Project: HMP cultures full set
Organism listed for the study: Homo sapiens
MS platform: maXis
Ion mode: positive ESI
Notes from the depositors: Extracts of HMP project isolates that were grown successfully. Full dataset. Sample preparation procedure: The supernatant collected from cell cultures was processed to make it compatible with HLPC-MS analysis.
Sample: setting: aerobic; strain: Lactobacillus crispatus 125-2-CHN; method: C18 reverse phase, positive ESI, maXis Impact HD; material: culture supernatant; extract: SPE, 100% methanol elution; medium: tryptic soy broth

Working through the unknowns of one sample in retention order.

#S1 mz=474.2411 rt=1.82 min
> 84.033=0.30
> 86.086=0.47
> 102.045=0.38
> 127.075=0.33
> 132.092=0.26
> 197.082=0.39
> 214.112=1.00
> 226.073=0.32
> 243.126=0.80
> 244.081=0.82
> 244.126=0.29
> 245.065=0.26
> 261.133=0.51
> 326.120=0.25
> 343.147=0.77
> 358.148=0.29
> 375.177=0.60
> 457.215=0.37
Losses from the precursor: NH3 to 457.215.

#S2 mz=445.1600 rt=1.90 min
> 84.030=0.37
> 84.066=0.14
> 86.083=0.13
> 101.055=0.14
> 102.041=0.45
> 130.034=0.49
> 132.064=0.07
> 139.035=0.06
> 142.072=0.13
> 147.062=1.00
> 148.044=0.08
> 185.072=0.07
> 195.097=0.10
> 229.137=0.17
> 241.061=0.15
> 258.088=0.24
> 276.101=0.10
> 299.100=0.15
Losses from the precursor: C6H10O4 to 299.100. Fragments with one fitting formula: 132.064 C5H10NO3+.

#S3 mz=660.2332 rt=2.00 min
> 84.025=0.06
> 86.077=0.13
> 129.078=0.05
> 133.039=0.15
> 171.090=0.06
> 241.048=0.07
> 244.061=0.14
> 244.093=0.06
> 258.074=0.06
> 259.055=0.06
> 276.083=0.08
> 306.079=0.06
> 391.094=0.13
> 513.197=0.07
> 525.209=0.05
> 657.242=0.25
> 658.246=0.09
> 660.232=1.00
Not annotated.

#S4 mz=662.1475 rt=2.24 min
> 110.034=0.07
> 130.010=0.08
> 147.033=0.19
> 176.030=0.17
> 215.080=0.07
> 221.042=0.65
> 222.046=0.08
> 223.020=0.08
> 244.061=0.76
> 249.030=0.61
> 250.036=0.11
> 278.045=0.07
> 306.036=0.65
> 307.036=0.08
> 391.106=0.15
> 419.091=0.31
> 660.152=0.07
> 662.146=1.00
Not annotated.

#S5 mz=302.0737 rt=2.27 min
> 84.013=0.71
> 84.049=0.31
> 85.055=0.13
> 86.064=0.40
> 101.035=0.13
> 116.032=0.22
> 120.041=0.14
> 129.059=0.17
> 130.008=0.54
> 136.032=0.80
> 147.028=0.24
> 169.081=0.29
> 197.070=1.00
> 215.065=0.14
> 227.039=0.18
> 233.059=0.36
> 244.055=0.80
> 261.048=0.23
Not annotated.

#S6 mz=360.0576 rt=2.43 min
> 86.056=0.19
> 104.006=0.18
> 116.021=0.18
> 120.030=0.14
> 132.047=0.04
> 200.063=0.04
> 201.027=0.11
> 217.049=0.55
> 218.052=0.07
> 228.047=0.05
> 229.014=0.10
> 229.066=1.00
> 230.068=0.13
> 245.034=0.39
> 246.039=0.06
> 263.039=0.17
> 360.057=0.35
Unassigned.

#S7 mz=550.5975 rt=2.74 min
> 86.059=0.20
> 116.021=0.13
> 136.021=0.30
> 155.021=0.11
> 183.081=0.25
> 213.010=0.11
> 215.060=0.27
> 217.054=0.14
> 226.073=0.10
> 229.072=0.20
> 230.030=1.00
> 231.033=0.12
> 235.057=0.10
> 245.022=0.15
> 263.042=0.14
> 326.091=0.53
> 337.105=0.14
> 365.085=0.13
Fragments with one fitting formula: 86.059 C4H8NO+.

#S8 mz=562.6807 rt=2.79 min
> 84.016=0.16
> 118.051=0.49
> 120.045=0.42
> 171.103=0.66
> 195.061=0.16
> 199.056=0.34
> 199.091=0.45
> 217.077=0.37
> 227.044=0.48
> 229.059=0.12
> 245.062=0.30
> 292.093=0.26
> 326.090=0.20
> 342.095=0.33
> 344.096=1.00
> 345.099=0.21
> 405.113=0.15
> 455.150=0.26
Not annotated.

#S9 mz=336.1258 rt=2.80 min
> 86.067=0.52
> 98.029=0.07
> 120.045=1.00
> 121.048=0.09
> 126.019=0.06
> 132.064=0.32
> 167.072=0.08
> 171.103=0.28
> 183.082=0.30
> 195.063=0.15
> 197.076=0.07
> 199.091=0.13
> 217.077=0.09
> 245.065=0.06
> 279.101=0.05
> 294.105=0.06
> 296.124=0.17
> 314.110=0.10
Fragments with one fitting formula: 132.064 C5H10NO3+, 126.019 C5H4NO3+.

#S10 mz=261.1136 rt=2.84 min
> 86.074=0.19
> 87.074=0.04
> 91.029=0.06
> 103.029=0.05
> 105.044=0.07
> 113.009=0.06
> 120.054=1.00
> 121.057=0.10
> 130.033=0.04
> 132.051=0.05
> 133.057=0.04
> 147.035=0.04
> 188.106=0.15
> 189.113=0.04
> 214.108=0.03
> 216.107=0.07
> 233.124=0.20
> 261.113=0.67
Formula candidates: C16H13N4+ (40% of fragment height).

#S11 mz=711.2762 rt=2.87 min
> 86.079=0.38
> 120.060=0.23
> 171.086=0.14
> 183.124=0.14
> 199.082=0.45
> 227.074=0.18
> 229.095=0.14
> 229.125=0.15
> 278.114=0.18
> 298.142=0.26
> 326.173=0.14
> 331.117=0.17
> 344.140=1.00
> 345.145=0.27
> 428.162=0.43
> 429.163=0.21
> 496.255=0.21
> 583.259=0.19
Unknown.

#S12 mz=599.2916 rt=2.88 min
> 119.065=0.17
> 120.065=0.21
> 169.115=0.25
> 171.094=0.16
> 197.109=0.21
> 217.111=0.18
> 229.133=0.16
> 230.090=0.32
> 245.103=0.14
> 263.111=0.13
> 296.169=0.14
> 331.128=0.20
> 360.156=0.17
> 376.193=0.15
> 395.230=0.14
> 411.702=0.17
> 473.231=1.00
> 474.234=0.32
Fragments with one fitting formula: 120.065 C4H10NO3+.

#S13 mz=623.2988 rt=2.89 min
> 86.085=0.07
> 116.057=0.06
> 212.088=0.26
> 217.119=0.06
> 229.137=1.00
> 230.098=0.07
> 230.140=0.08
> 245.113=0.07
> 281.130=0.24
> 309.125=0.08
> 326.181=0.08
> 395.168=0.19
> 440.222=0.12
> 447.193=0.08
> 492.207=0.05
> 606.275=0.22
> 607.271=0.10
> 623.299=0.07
Formula candidates: C31H47N2O9S+ (100% of fragment height).
